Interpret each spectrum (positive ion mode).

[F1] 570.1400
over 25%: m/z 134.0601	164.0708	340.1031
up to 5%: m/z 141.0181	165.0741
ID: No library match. Ranked ion formulas (unconfirmed): C31H24NO10+ (90% of fragment height). If C31H24NO10+: main product ions: 164.0708 C9H10NO2+, 141.0181 C6H5O4+, 134.0601 C8H8NO+. tR 1.3 min.

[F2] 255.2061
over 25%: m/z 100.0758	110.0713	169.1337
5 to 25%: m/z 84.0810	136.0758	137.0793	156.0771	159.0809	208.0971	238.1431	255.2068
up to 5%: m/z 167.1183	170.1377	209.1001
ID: Tentative composition C14H27N2O2+. This scan alone may not settle the call. tR 1.4 min.
Fragment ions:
- 84.0810 = C5H10N+ (loss of C9H17NO2)
- 100.0758 = C5H10NO+ (loss of C9H17NO)
- 136.0758 = C8H10NO+ (loss of C6H17NO)
- 167.1183 = C9H15N2O+ (loss of C5H12O)
- 169.1337 = C9H17N2O+ (loss of C5H10O)
- 255.2068 = C14H27N2O2+ precursor

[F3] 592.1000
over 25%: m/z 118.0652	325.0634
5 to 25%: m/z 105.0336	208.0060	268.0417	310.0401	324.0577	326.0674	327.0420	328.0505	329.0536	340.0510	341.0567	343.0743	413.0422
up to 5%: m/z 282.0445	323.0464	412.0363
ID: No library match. Ranked ion formulas (unconfirmed): C22H26NO16S+ (100% of fragment height). By mass alone: 118.0652 C8H8N+. tR 1.5 min.

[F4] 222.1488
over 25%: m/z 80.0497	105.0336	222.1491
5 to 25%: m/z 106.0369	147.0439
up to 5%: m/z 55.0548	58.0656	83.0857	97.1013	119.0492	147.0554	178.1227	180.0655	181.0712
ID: Ion C13H20NO2+, likely [M]+ of C13H20NO2; structure open. tR 1.7 min.
Chance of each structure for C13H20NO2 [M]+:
- 8-pyridin-1-ium-1-yloctanoic acid, O=C(O)CCCCCCC[n+]1ccccc1, p=0.33
- other, p=0.67
Fragment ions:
- 55.0548 = C4H7+ (loss of C9H13NO2)
- 58.0656 = C3H8N+ (loss of C10H12O2)
- 80.0497 = C5H6N+ (loss of C8H14O2)
- 83.0857 = C6H11+ (loss of C7H9NO2)
- 97.1013 = C7H13+ (loss of C6H7NO2)
- 105.0336 = C7H5O+ (loss of C6H15NO)
- 119.0492 = C8H7O+ (loss of C5H13NO)
- 178.1227 = C11H16NO+ (loss of C2H4O)
- 222.1491 = C13H20NO2+ precursor

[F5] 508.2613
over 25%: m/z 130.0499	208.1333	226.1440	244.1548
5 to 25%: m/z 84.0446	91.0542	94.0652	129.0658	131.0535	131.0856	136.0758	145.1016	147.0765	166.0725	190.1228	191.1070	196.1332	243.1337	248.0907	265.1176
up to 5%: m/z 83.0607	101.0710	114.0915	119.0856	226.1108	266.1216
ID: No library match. No formula scored well. By mass alone: 147.0765 C5H11N2O3+, 145.1016 C11H13+, 131.0856 C10H11+, 130.0499 C5H8NO3+, 129.0658 C5H9N2O2+, 94.0652 C6H8N+, 91.0542 C7H7+, 84.0446 C4H6NO+. tR 1.8 min.

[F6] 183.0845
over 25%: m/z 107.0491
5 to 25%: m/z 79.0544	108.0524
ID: Tentative composition C10H15OS+. tR 1.8 min.
Fragment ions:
- 79.0544 = C6H7+ (loss of C4H8OS)
- 107.0491 = C7H7O+ (loss of C3H8S)

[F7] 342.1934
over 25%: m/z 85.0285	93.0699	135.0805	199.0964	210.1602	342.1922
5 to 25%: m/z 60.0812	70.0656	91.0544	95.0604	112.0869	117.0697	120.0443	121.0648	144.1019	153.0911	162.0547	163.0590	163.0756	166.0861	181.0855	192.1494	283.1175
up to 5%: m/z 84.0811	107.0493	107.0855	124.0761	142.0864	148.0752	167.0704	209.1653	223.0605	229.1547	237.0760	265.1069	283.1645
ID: Tentative composition C17H28NO6+. tR 1.8 min.
Fragment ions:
- 60.0812 = C3H10N+
- 70.0656 = C4H8N+
- 84.0811 = C5H10N+
- 85.0285 = C4H5O2+
- 91.0544 = C7H7+
- 93.0699 = C7H9+
- 107.0493 = C7H7O+
- 107.0855 = C8H11+
- 117.0697 = C9H9+
- 120.0443 = C7H6NO+
- 121.0648 = C8H9O+
- 124.0761 = C7H10NO+
- 135.0805 = C9H11O+
- 142.0864 = C7H12NO2+
- 144.1019 = C7H14NO2+ (loss of C10H14O4)
- 148.0752 = C9H10NO+ (loss of C8H18O5)
- 153.0911 = C9H13O2+ (loss of C8H15NO4)
- 162.0547 = C9H8NO2+ (loss of C8H20O4)
- 163.0756 = C10H11O2+ (loss of C7H17NO4)
- 166.0861 = C9H12NO2+ (loss of C8H16O4)
- 167.0704 = C9H11O3+ (loss of C8H17NO3)
- 181.0855 = C10H13O3+ (loss of C7H15NO3)
- 199.0964 = C10H15O4+ (loss of C7H13NO2)
- 265.1069 = C14H17O5+ (loss of C3H11NO)
- 283.1175 = C14H19O6+ (loss of C3H9N)
- 342.1922 = C17H28NO6+ precursor

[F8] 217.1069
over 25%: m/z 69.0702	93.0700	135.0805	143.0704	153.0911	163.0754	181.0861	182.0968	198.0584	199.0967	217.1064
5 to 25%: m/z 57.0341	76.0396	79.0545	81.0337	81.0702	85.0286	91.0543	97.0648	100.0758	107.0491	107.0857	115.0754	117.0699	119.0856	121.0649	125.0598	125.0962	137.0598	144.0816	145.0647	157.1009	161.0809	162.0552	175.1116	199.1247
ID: Tentative composition C10H17O5+. This scan alone may not settle the call. tR 1.8 min.
Fragment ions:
- 57.0341 = C3H5O+ (loss of C7H12O4)
- 69.0702 = C5H9+ (loss of C5H8O5)
- 79.0545 = C6H7+ (loss of C4H10O5)
- 81.0337 = C5H5O+ (loss of C5H12O4)
- 81.0702 = C6H9+ (loss of C4H8O5)
- 85.0286 = C4H5O2+ (loss of C6H12O3)
- 91.0543 = C7H7+ (loss of C3H10O5)
- 93.0700 = C7H9+ (loss of C3H8O5)
- 97.0648 = C6H9O+ (loss of C4H8O4)
- 107.0491 = C7H7O+ (loss of C3H10O4)
- 107.0857 = C8H11+ (loss of C2H6O5)
- 115.0754 = C6H11O2+ (loss of C4H6O3)
- 117.0699 = C9H9+ (loss of CH8O5)
- 119.0856 = C9H11+ (loss of CH6O5)
- 121.0649 = C8H9O+ (loss of C2H8O4)
- 125.0598 = C7H9O2+ (loss of C3H8O3)
- 125.0962 = C8H13O+ (loss of C2H4O4)
- 135.0805 = C9H11O+ (loss of CH6O4)
- 137.0598 = C8H9O2+ (loss of C2H8O3)
- 143.0704 = C7H11O3+ (loss of C3H6O2)
- 145.0647 = C10H9O+ (loss of H8O4)
- 153.0911 = C9H13O2+ (loss of CH2O2 + H2O)
- 161.0809 = C7H13O4+ (loss of C3H4O)
- 163.0754 = C10H11O2+ (loss of 3 H2O)
- 181.0861 = C10H13O3+ (loss of 2 H2O)
- 199.0967 = C10H15O4+ (loss of H2O)
- 217.1064 = C10H17O5+ precursor

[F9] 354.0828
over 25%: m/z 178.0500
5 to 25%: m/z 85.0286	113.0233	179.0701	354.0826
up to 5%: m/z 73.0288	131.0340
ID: Ion C15H16NO9+, likely [M+H]+ of C15H15NO9; structure open. tR 1.9 min.
Fragment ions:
- 73.0288 = C3H5O2+
- 85.0286 = C4H5O2+
- 113.0233 = C5H5O3+
- 131.0340 = C5H7O4+
- 178.0500 = C9H8NO3+ (loss of C6H8O6)
- 179.0701 = C10H11O3+ (loss of C5H5NO6)
- 354.0826 = C15H16NO9+ precursor

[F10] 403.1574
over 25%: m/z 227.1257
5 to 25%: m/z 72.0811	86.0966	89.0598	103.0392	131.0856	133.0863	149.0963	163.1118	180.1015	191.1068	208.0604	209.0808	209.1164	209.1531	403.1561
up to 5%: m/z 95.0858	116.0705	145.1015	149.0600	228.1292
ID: Tentative composition C16H28NaO10+. tR 2.0 min.
Fragment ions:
- 89.0598 = C4H9O2+
- 95.0858 = C7H11+
- 103.0392 = C4H7O3+
- 131.0856 = C10H11+
- 133.0863 = C6H13O3+
- 145.1015 = C11H13+
- 149.0600 = C9H9O2+
- 149.0963 = C10H13O+
- 163.1118 = C11H15O+
- 191.1068 = C12H15O2+
- 209.0808 = C11H13O4+ (loss of C5H15NaO6)
- 209.1164 = C12H17O3+ (loss of C4H11NaO7)
- 209.1531 = C13H21O2+ (loss of C3H7NaO8)
- 227.1257 = C10H20NaO4+ (loss of C6H8O6)
- 403.1561 = C16H28NaO10+ precursor

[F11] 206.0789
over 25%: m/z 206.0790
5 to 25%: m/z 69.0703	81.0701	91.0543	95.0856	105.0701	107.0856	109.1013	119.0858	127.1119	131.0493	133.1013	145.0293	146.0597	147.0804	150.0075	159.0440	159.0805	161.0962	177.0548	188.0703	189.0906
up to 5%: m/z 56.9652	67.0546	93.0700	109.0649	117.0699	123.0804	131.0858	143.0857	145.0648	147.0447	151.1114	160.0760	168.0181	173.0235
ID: Ion formula C9H13NNaO3+; adduct and structure open. Another ion of the same compound would help confirm this. tR 2.0 min.

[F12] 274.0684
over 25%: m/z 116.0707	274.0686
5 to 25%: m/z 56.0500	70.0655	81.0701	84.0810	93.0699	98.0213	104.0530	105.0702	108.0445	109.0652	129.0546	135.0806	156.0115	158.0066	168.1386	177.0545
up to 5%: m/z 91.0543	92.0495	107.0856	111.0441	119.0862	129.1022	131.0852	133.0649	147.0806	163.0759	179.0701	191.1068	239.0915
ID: Ion C12H13NNaO5+, likely [M+Na]+ of C12H13NO5; structure open. Another ion of the same compound would help confirm this. tR 2.1 min.
Fragment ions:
- 56.0500 = C3H6N+
- 70.0655 = C4H8N+
- 81.0701 = C6H9+ (loss of C6H4NNaO5)
- 84.0810 = C5H10N+ (loss of C7H3NaO5)
- 91.0543 = C7H7+ (loss of C5H6NNaO5)
- 92.0495 = C6H6N+ (loss of C6H7NaO5)
- 93.0699 = C7H9+ (loss of C5H4NNaO5)
- 98.0213 = C2H5NNaO2+ (loss of C10H8O3)
- 105.0702 = C8H9+ (loss of C4H4NNaO5)
- 107.0856 = C8H11+ (loss of C4H2NNaO5)
- 108.0445 = C6H6NO+ (loss of C6H7NaO4)
- 109.0652 = C7H9O+ (loss of C5H4NNaO4)
- 111.0441 = C6H7O2+ (loss of C6H6NNaO3)
- 116.0707 = C5H10NO2+ (loss of C7H3NaO3)
- 119.0862 = C9H11+ (loss of C3H2NNaO5)
- 129.0546 = C6H9O3+ (loss of C6H4NNaO2)
- 131.0852 = C10H11+ (loss of C2H2NNaO5)
- 133.0649 = C9H9O+ (loss of C3H4NNaO4)
- 135.0806 = C9H11O+ (loss of C3H2NNaO4)
- 147.0806 = C10H11O+ (loss of C2H2NNaO4)
- 158.0066 = C3H5NNaO5+ (loss of C9H8)
- 163.0759 = C10H11O2+ (loss of C2H2NNaO3)
- 177.0545 = C10H9O3+ (loss of C2H4NNaO2)
- 179.0701 = C10H11O3+ (loss of C2H2NNaO2)
- 274.0686 = C12H13NNaO5+ precursor

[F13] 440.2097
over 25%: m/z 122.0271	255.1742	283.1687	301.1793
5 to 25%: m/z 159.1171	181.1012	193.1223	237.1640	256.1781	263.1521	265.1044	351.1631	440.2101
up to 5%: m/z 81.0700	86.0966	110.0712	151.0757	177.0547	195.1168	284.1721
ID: Tentative composition C22H34NO6S+. tR 2.1 min.
Fragment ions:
- 81.0700 = C6H9+
- 86.0966 = C5H12N+
- 122.0271 = C3H8NO2S+
- 151.0757 = C9H11O2+
- 159.1171 = C12H15+
- 177.0547 = C10H9O3+
- 181.1012 = C14H13+
- 193.1223 = C12H17O2+
- 195.1168 = C15H15+
- 237.1640 = C18H21+
- 255.1742 = C18H23O+ (loss of C4H11NO5S)
- 283.1687 = C19H23O2+ (loss of C3H11NO4S)
- 301.1793 = C19H25O3+ (loss of C3H9NO3S)
- 351.1631 = C19H27O4S+ (loss of C3H7NO2)
- 440.2101 = C22H34NO6S+ precursor

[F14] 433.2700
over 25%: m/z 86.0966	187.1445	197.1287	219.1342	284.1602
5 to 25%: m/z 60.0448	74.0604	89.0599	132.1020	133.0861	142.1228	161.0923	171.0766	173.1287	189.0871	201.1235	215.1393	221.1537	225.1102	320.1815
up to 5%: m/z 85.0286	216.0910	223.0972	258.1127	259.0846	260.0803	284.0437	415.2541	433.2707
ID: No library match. Ranked ion formulas (unconfirmed): C24H37N2O5+ (87% of fragment height). By mass alone: 171.0766 C7H11N2O3+, 161.0923 C6H13N2O3+, 89.0599 C4H9O2+, 86.0966 C5H12N+, 74.0604 C3H8NO+, 60.0448 C2H6NO+. Possible markers: 89.0599 (polyethylene glycol unit), 86.0966 (leucine or isoleucine immonium). tR 2.1 min.

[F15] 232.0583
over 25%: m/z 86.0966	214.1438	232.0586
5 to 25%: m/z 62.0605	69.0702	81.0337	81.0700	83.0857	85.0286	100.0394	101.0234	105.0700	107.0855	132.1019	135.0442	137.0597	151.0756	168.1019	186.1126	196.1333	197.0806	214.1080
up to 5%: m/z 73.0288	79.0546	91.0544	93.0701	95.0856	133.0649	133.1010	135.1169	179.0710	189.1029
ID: Tentative composition C10H11NNaO4+. This scan alone may not settle the call. Much of the strong signal is not assigned to this ion. tR 2.2 min.

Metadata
Source: Homo sapiens
Instrument: Q Exactive
Material: urine
Method: C18 positive ESI, Q Exactive
Extract: methanol
Clinical group: healthy
Data set: Amerindians UrbanizationGradient
